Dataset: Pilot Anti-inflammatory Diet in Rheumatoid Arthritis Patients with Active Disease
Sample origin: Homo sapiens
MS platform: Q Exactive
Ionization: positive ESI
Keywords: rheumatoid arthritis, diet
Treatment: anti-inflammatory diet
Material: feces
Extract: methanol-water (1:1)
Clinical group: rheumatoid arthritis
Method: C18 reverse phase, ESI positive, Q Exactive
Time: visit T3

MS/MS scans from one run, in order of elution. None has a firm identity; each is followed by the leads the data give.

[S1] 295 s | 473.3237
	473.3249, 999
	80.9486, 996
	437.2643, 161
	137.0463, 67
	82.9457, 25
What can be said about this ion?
Ion formula probably C27H46NaO5+. Another ion of the same compound would help confirm this. Some main peaks are unassigned, so the spectrum may be mixed.

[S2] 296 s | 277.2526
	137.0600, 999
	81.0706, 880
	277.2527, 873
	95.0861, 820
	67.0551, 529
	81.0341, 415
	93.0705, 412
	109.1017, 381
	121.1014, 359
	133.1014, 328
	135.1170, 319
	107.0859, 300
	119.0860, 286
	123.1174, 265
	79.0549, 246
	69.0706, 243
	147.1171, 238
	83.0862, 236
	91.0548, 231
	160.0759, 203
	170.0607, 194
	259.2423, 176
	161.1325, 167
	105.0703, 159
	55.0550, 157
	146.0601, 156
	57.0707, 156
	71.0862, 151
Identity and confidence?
Ion formula C19H33O+; adduct and structure open.
Candidates for C19H32O [M+H]+, with the chance of each: 5alpha-Androstan-3beta-ol, CC12CCCC1C1CCC3CC(O)CCC3(C)C1CC2, p=11%; other, p=89%
Peak assignments: m/z 277.2527 C19H33O+ (precursor); m/z 259.2423 C19H31+ (loss of H2O); m/z 161.1325 C12H17+; m/z 147.1171 C11H15+; m/z 135.1170 C10H15+; m/z 133.1014 C10H13+; m/z 123.1174 C9H15+; m/z 121.1014 C9H13+; m/z 119.0860 C9H11+; m/z 109.1017 C8H13+; m/z 107.0859 C8H11+; m/z 105.0703 C8H9+; m/z 95.0861 C7H11+; m/z 93.0705 C7H9+; m/z 91.0548 C7H7+; m/z 83.0862 C6H11+; m/z 81.0706 C6H9+; m/z 81.0341 C5H5O+; m/z 79.0549 C6H7+; m/z 71.0862 C5H11+; m/z 69.0706 C5H9+; m/z 67.0551 C5H7+; m/z 57.0707 C4H9+; m/z 55.0550 C4H7+

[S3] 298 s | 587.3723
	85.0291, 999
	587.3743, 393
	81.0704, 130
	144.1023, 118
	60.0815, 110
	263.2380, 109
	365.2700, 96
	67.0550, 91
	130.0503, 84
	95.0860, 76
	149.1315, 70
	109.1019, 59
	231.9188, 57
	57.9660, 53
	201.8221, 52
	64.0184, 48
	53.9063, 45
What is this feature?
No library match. No formula scored well. Low-mass fragments fit 144.1023 C7H14NO2+, 130.0503 C5H8NO3+, 109.1019 C8H13+, 95.0860 C7H11+, 85.0291 C4H5O2+, 81.0704 C6H9+, 67.0550 C5H7+, 60.0815 C3H10N+. Commonly read as 85.0291 (the acylcarnitine marker), though other structures fit.

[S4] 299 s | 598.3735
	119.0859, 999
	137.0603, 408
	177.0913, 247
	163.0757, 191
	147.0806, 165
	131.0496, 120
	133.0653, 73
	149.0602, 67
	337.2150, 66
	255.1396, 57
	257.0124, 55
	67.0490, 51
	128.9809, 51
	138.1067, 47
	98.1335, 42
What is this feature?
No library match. Ranked ion formulas (unconfirmed): C35H52NO7+ 0.51; C28H57NO10P+ 0.14. Under C35H52NO7+: peaks explained: 255.1396 C17H19O2+, 177.0913 C11H13O2+, 163.0757 C10H11O2+, 149.0602 C9H9O2+, 147.0806 C10H11O+, 137.0603 C8H9O2+, 133.0653 C9H9O+, 131.0496 C9H7O+, 119.0859 C9H11+.

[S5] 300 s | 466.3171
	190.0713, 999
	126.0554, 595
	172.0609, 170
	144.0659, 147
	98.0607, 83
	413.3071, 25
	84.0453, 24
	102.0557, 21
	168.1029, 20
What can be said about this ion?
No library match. Ranked ion formulas (unconfirmed): C26H44NO6+ 0.88. Under C26H44NO6+: peaks explained: 190.0713 C7H12NO5+, 172.0609 C7H10NO4+, 144.0659 C6H10NO3+, 126.0554 C6H8NO2+, 98.0607 C5H8NO+.

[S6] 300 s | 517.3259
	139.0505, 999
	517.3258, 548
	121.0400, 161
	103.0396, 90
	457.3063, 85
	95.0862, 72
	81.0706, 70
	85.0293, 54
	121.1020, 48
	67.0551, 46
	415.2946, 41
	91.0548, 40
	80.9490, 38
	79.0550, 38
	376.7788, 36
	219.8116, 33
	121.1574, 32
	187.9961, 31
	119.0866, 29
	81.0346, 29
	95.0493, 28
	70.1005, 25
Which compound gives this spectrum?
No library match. No formula scored well. Low-mass fragments fit 139.0505 C6H7N2O2+, 103.0396 C4H7O3+, 95.0862 C7H11+, 85.0293 C4H5O2+, 81.0706 C6H9+.

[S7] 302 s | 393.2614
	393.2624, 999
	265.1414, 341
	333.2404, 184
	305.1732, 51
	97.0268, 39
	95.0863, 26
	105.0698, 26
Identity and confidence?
Likely formula C21H38O5 ([M+Na]+, ion C21H38NaO5+).
Candidates for C21H38O5 [M+Na]+, with the chance of each: 1,4r-diacetoxy-2r-hydroxy-n-heptadeca-16-ene, C=CCCCCCCCCCCCC(CC(O)COC(C)=O)OC(C)=O, p=8%; 1,2r-diacetoxy-4r-hydroxy-n-heptadeca-16-ene, C=CCCCCCCCCCCCC(O)CC(COC(C)=O)OC(C)=O, p=5%; CCCCCCC(CC1OC1CCCCCCCC(=O)OC)OC(C)=O, p=4%; other, p=83%
Peak assignments: m/z 393.2624 C21H38NaO5+ (precursor); m/z 333.2404 C19H34NaO3+ (loss of C2H4O2); m/z 305.1732 C16H26NaO4+ (loss of C5H12O); m/z 265.1414 C13H22NaO4+; m/z 105.0698 C8H9+; m/z 97.0268 C3H6NaO2+; m/z 95.0863 C7H11+

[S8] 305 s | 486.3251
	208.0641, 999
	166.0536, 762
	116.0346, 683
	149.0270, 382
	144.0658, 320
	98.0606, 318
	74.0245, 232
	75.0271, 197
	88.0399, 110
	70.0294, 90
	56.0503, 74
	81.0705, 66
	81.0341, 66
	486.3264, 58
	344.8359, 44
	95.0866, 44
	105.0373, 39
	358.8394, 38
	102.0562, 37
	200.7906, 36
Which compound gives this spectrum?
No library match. Ranked ion formulas (unconfirmed): C26H48NO5S+ 0.72. Under C26H48NO5S+: fragment formulas: 208.0641 C7H14NO4S+, 166.0536 C5H12NO3S+, 149.0270 C5H9O3S+, 144.0658 C6H10NO3+, 116.0346 C4H6NO3+, 98.0606 C5H8NO+, 95.0866 C7H11+, 88.0399 C3H6NO2+, 81.0705 C6H9+, 81.0341 C5H5O+, 75.0271 C3H7S+, 74.0245 C2H4NO2+, 70.0294 C3H4NO+, 56.0503 C3H6N+.

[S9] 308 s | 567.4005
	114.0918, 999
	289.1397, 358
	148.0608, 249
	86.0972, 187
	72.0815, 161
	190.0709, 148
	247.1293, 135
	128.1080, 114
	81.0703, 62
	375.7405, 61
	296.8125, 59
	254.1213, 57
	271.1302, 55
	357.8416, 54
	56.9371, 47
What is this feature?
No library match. Ranked ion formulas (unconfirmed): C31H55N2O7+ 0.68. Under C31H55N2O7+: main product ions: 289.1397 C12H21N2O6+, 271.1302 C12H19N2O5+, 247.1293 C10H19N2O5+, 190.0709 C7H12NO5+, 148.0608 C5H10NO4+, 128.1080 C7H14NO+, 114.0918 C6H12NO+, 86.0972 C5H12N+, 81.0703 C6H9+, 72.0815 C4H10N+.

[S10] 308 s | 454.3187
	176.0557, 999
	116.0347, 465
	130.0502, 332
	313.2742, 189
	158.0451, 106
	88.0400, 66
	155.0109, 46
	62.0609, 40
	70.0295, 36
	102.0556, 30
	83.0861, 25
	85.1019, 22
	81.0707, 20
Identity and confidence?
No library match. No formula scored well. Low-mass fragments fit 130.0502 C5H8NO3+, 116.0347 C4H6NO3+, 88.0400 C3H6NO2+.

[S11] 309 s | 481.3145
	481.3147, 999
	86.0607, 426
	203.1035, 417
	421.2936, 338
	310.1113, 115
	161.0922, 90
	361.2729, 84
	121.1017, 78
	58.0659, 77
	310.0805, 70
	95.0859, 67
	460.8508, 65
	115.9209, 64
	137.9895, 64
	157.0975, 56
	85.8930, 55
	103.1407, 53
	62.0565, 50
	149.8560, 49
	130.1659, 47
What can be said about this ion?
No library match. No formula scored well. Neutral losses: C2H4O2 to 421.2936. Low-mass fragments fit 161.0922 C6H13N2O3+, 157.0975 C7H13N2O2+, 121.1017 C9H13+, 95.0859 C7H11+, 86.0607 C4H8NO+, 58.0659 C3H8N+.

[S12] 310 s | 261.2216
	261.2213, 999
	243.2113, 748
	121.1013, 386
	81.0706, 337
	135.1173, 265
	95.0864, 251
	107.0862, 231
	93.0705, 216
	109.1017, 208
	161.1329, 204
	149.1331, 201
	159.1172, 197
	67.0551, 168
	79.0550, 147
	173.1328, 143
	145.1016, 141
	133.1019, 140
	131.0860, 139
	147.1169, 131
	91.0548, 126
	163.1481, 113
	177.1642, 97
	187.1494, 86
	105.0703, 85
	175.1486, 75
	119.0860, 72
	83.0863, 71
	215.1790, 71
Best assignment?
A weak lead: FA 18:3, C18H30O2, [M+H-H2O]+.
Peak assignments: m/z 261.2213 C18H29O+ (precursor); m/z 243.2113 C18H27+ (loss of H2O); m/z 187.1494 C14H19+ (loss of C4H10O); m/z 177.1642 C13H21+ (loss of C5H8O); m/z 175.1486 C13H19+ (loss of C5H10O); m/z 173.1328 C13H17+ (loss of C5H12O); m/z 163.1481 C12H19+ (loss of C6H10O); m/z 161.1329 C12H17+; m/z 159.1172 C12H15+; m/z 149.1331 C11H17+; m/z 147.1169 C11H15+; m/z 145.1016 C11H13+; m/z 135.1173 C10H15+; m/z 133.1019 C10H13+; m/z 131.0860 C10H11+; m/z 121.1013 C9H13+; m/z 119.0860 C9H11+; m/z 109.1017 C8H13+; m/z 107.0862 C8H11+; m/z 105.0703 C8H9+; m/z 95.0864 C7H11+; m/z 93.0705 C7H9+; m/z 91.0548 C7H7+; m/z 83.0863 C6H11+; m/z 81.0706 C6H9+; m/z 79.0550 C6H7+; m/z 67.0551 C5H7+

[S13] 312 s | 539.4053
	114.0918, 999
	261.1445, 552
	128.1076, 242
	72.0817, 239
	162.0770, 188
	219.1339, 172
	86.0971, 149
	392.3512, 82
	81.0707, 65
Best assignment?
Ion formula probably C30H55N2O6+.
Peak assignments: m/z 261.1445 C11H21N2O5+; m/z 219.1339 C9H19N2O4+; m/z 162.0770 C6H12NO4+; m/z 128.1076 C7H14NO+; m/z 114.0918 C6H12NO+; m/z 86.0971 C5H12N+; m/z 81.0707 C6H9+; m/z 72.0817 C4H10N+

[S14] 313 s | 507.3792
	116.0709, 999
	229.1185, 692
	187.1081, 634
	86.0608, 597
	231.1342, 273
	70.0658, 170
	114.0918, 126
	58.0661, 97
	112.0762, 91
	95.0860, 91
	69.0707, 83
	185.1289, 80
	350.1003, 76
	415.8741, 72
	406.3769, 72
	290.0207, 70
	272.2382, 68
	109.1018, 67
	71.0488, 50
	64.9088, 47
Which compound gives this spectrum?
Ion formula probably C29H51N2O5+.
Peak assignments: m/z 272.2382 C19H30N+; m/z 231.1342 C10H19N2O4+; m/z 229.1185 C10H17N2O4+; m/z 187.1081 C8H15N2O3+; m/z 185.1289 C9H17N2O2+; m/z 116.0709 C5H10NO2+; m/z 114.0918 C6H12NO+; m/z 112.0762 C6H10NO+; m/z 109.1018 C8H13+; m/z 95.0860 C7H11+; m/z 86.0608 C4H8NO+; m/z 71.0488 C4H7O+; m/z 70.0658 C4H8N+; m/z 69.0707 C5H9+; m/z 58.0661 C3H8N+

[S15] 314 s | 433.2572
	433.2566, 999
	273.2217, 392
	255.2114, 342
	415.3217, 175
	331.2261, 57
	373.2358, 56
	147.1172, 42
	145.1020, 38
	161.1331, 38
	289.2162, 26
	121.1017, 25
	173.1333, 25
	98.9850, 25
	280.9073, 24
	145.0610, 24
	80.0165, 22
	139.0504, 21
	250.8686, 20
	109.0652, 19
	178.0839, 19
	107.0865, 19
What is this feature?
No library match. No formula scored well. Neutral losses: C2H4O2 to 373.2358. Low-mass fragments fit 173.1333 C13H17+, 161.1331 C12H17+, 147.1172 C11H15+, 145.1020 C11H13+, 145.0610 C5H9N2O3+, 139.0504 C6H7N2O2+, 121.1017 C9H13+.

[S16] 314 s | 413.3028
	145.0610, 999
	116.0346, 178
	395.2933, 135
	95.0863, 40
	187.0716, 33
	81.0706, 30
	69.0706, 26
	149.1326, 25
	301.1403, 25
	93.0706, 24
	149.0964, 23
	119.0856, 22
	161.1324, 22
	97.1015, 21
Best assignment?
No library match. Ranked ion formulas (unconfirmed): C22H41N2O5+ 0.24. Neutral losses: H2O to 395.2933. Low-mass fragments fit 145.0610 C5H9N2O3+, 116.0346 C4H6NO3+.

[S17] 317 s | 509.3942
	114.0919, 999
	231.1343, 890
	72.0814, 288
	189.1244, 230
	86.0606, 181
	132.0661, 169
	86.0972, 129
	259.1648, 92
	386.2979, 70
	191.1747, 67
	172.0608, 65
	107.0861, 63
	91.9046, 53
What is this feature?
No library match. Ranked ion formulas (unconfirmed): C29H53N2O5+ 0.40. Low-mass fragments fit 132.0661 C5H10NO3+, 114.0919 C6H12NO+, 107.0861 C8H11+, 86.0972 C5H12N+, 86.0606 C4H8NO+, 72.0814 C4H10N+.

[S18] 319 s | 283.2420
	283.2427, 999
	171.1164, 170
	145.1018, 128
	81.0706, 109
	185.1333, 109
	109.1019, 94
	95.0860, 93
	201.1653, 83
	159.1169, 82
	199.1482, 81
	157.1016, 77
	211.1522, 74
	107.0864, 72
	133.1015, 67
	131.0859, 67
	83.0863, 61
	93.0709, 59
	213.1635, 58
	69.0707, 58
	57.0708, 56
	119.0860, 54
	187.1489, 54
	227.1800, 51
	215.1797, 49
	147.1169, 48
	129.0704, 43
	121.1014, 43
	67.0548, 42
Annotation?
Ion formula C21H31+; adduct and structure open.
Peak assignments: m/z 283.2427 C21H31+ (precursor); m/z 227.1800 C17H23+ (loss of C4H8); m/z 215.1797 C16H23+ (loss of C5H8); m/z 201.1653 C15H21+ (loss of C6H10); m/z 199.1482 C15H19+ (loss of C6H12); m/z 187.1489 C14H19+ (loss of C7H12); m/z 185.1333 C14H17+ (loss of C7H14); m/z 159.1169 C12H15+; m/z 157.1016 C12H13+; m/z 147.1169 C11H15+; m/z 145.1018 C11H13+; m/z 133.1015 C10H13+; m/z 131.0859 C10H11+; m/z 129.0704 C10H9+; m/z 121.1014 C9H13+; m/z 119.0860 C9H11+; m/z 109.1019 C8H13+; m/z 107.0864 C8H11+; m/z 95.0860 C7H11+; m/z 93.0709 C7H9+; m/z 83.0863 C6H11+; m/z 81.0706 C6H9+; m/z 69.0707 C5H9+; m/z 67.0548 C5H7+; m/z 57.0708 C4H9+

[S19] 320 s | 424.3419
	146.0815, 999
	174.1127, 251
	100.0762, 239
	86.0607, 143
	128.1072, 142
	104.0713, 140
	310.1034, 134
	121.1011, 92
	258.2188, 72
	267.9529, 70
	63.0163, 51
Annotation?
Ion formula probably C25H46NO4+. This scan alone may not settle the call.
Peak assignments: m/z 174.1127 C8H16NO3+; m/z 146.0815 C6H12NO3+; m/z 128.1072 C7H14NO+; m/z 121.1011 C9H13+; m/z 104.0713 C4H10NO2+; m/z 100.0762 C5H10NO+; m/z 86.0607 C4H8NO+
